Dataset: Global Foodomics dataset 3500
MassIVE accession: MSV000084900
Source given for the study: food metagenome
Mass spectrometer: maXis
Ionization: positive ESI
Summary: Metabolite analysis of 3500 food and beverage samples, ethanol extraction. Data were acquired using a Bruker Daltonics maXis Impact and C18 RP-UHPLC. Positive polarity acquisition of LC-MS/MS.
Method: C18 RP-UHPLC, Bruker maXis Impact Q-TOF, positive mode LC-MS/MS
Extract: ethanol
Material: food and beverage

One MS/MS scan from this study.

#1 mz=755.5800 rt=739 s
m/z:755.583, h:100, ion:precursor
m/z:319.226, h:15
m/z:639.496, h:8, ion:C39H68NaO5+
m/z:474.333, h:5
Call: Best ion formula, uncertain: C45H80NaO7+.
